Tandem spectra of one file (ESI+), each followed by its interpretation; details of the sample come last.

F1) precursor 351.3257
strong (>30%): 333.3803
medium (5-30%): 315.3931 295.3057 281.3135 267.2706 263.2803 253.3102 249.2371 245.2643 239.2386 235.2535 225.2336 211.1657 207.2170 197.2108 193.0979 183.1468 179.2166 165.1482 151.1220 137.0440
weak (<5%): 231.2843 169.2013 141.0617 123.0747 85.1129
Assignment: Composition C23H43O2+; not identified further. A better scan would help confirm this. Some main peaks are unassigned, so the spectrum may be mixed. RT 34.4 min.

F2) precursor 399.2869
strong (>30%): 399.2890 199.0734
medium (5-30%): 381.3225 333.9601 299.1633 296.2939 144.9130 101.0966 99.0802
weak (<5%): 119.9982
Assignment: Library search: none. Formula candidates: C24H40NaO3+, score 0.13. By mass alone: 101.0966 C6H13O+. RT 34.4 min.

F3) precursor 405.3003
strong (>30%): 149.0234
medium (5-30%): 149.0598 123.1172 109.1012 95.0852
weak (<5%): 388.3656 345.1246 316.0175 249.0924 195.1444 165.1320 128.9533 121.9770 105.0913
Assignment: Tentative composition C25H41O4+. Likely class: Benzene and substituted derivatives. A better scan would help confirm this. Estimated probability 0.73. RT 34.5 min.
Peak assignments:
- 95.0852: C7H11+
- 109.1012: C8H13+
- 123.1172: C9H15+
- 149.0234: C8H5O3+
- 149.0598: C9H9O2+

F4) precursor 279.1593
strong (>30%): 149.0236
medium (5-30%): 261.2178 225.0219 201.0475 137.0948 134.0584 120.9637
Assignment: Ion C16H23O4+, likely [M+H]+ of C16H22O4; structure open. Likely class: Benzene and substituted derivatives. A better scan would help confirm this. Estimated probability 0.73. RT 34.8 min.
Possible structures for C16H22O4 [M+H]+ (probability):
- 0.27 Dibutyl phthalate, CCCCOC(=O)c1ccccc1C(=O)OCCCC
- 0.06 Diisobutyl phthalate, CC(C)COC(=O)c1ccccc1C(=O)OCC(C)C
- 0.05 Octyl hydrogen phthalate, CCCCCCCCOC(=O)c1ccccc1C(=O)O
- 0.62 other
Peak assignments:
- 149.0236: C8H5O3+

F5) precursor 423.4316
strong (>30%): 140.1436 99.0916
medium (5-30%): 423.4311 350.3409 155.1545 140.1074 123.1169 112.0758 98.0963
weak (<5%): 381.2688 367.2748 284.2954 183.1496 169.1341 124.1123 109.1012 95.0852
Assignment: [M+H]+ of C27H54N2O; a weak lead is N-(2,2,6,6-tetramethylpiperidin-4-yl)octadecanamide, CCCCCCCCCCCCCCCCCC(=O)NC1CC(C)(C)NC(C)(C)C1 or something close to it. Estimated probability 0.65. RT 34.9 min.
Possible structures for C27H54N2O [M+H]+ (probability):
- 0.65 N-(2,2,6,6-tetramethylpiperidin-4-yl)octadecanamide, CCCCCCCCCCCCCCCCCC(=O)NC1CC(C)(C)NC(C)(C)C1
- 0.35 other
Peak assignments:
- 98.0963: C6H12N+
- 99.0916: C5H11N2+
- 112.0758: C6H10NO+
- 123.1169: C9H15+
- 140.1074: C8H14NO+
- 140.1436: C9H18N+
- 155.1545: C9H19N2+
- 169.1341: C9H17N2O+
- 183.1496: C10H19N2O+
- 284.2954: C18H38NO+
- 350.3409: C23H44NO+ loss of C4H11N
- 423.4311: C27H55N2O+ (precursor)

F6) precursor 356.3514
strong (>30%): 356.3525 339.3257 338.3416
medium (5-30%): 295.3010
weak (<5%): 328.3570 310.3482 287.0066 238.2921 229.1358 213.8487 195.8444 165.8517 142.9679 128.9535 118.1178 106.9163 95.0853 92.8703
Assignment: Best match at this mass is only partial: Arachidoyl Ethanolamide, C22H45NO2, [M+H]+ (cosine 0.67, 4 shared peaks). Formula candidates: C22H46NO2+, score 0.96. Top candidate: [M+H]+ of C22H45NO2. Assuming C22H46NO2+: peaks explained: 339.3257 C22H43O2+, 338.3416 C22H44NO+, 328.3570 C21H46NO+, 310.3482 C21H44N+, 295.3010 C20H39O+, 95.0853 C7H11+. Losses from the precursor: NH3 to 339.3257, H2O to 338.3416. RT 35.1 min.

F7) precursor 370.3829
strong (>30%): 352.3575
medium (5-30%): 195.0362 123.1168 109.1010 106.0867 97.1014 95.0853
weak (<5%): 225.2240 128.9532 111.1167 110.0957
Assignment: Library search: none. No confident formula. By mass alone: 123.1168 C9H15+, 109.1010 C8H13+, 106.0867 C4H12NO2+, 97.1014 C7H13+, 95.0853 C7H11+. RT 35.1 min.

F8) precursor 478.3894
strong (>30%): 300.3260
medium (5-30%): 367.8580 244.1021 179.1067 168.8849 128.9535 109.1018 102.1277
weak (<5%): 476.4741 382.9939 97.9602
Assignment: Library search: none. Formula candidates: C29H52NO4+, score 0.66. Assuming C29H52NO4+: fragment formulas: 300.3260 C19H42NO+, 179.1067 C11H15O2+, 109.1018 C8H13+, 102.1277 C6H16N+. RT 35.4 min.

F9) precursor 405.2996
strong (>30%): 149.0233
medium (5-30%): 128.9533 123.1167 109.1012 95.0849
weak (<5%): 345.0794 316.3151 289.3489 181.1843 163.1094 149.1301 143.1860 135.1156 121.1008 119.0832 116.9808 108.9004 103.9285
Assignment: Tentative composition C25H41O4+. Likely class: Benzene and substituted derivatives. A better scan would help confirm this. Estimated probability 0.73. RT 35.6 min.
Peak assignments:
- 95.0849: C7H11+
- 109.1012: C8H13+
- 121.1008: C9H13+
- 123.1167: C9H15+
- 149.0233: C8H5O3+

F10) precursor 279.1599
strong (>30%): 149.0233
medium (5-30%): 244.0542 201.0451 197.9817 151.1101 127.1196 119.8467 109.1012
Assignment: Ion C16H23O4+, likely [M+H]+ of C16H22O4; structure open. Likely class: Benzene and substituted derivatives. Estimated probability 0.87. RT 35.8 min.
Possible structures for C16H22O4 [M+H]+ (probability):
- 0.30 Dibutyl phthalate, CCCCOC(=O)c1ccccc1C(=O)OCCCC
- 0.08 Diisobutyl phthalate, CC(C)COC(=O)c1ccccc1C(=O)OCC(C)C
- 0.05 MEHP, CCCCC(CC)COC(=O)c1ccccc1C(=O)O
- 0.05 Octyl hydrogen phthalate, CCCCCCCCOC(=O)c1ccccc1C(=O)O
- 0.52 other
Peak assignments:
- 109.1012: C8H13+
- 149.0233: C8H5O3+

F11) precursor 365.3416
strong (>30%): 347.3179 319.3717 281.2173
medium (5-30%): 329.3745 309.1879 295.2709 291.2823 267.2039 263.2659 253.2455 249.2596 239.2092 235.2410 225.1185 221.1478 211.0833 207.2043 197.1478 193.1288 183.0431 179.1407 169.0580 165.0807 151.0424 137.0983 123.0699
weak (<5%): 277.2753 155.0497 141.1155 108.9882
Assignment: Composition C24H45O2+; not identified further. A better scan would help confirm this. Some main peaks are unassigned, so the spectrum may be mixed. RT 36.2 min.

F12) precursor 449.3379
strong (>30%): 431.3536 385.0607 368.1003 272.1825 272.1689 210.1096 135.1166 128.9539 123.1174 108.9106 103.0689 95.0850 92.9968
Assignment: Tentative composition C26H45N2O4+. RT 36.9 min.

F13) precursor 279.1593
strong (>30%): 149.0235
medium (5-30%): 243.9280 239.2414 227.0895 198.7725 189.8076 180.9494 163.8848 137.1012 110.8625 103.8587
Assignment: [M+H]+ of C16H22O4; a weak lead is Dibutyl phthalate, CCCCOC(=O)c1ccccc1C(=O)OCCCC or something close to it. Estimated probability 0.52. RT 36.9 min.
Possible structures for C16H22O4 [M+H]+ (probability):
- 0.52 Dibutyl phthalate, CCCCOC(=O)c1ccccc1C(=O)OCCCC
- 0.05 Diisobutyl phthalate, CC(C)COC(=O)c1ccccc1C(=O)OCC(C)C
- 0.04 Octyl hydrogen phthalate, CCCCCCCCOC(=O)c1ccccc1C(=O)O
- 0.39 other
Peak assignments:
- 149.0235: C8H5O3+

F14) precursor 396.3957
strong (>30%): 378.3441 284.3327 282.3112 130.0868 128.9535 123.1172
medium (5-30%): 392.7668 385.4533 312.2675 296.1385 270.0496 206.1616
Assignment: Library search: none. No confident formula. By mass alone: 130.0868 C6H12NO2+, 123.1172 C9H15+. RT 37.1 min.

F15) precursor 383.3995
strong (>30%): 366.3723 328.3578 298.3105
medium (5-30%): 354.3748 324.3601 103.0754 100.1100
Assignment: Ion C24H51N2O+, likely [M+H]+ of C24H50N2O; structure open. Estimated probability 0.76. RT 37.4 min.
Possible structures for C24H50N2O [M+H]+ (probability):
- 0.11 CCCCCCCCCCCCCCCCCCNCCCCNC(C)=O
- 0.07 CCCCCCCCCCCCCCCCCCC(=O)NCCCCCN (in silico)
- 0.04 N-(2-aminoethyl)docosanamide, CCCCCCCCCCCCCCCCCCCCCC(=O)NCCN
- 0.78 other
Peak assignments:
- 298.3105: C19H40NO+ loss of C5H11N
- 328.3578: C21H46NO+ loss of C3H5N
- 354.3748: C23H48NO+ loss of CH3N
- 366.3723: C24H48NO+ loss of NH3

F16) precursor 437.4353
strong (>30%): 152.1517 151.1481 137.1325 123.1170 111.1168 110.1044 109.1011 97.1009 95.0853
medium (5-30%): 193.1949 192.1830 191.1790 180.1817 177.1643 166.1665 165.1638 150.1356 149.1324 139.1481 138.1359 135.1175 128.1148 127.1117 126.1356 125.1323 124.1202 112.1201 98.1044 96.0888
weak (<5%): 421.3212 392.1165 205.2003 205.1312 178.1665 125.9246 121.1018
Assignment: Tentative composition C29H57O2+. Estimated probability 0.77. RT 37.5 min.
Peak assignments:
- 95.0853: C7H11+
- 97.1009: C7H13+
- 109.1011: C8H13+
- 111.1168: C8H15+
- 121.1018: C9H13+
- 123.1170: C9H15+
- 125.1323: C9H17+
- 127.1117: C8H15O+
- 135.1175: C10H15+
- 137.1325: C10H17+
- 139.1481: C10H19+
- 149.1324: C11H17+
- 151.1481: C11H19+
- 165.1638: C12H21+
- 177.1643: C13H21+
- 191.1790: C14H23+
- 193.1949: C14H25+

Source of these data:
Organism or sample type: Homo sapiens
MS platform: LTQ Orbitrap Velos
This injection: time: 24 h; material: primary lung fibroblasts; method: lipidomics LC-MS/MS, positive mode, HSS T3, LTQ Orbitrap Velos; treatment: icMERS-CoV infection
Project: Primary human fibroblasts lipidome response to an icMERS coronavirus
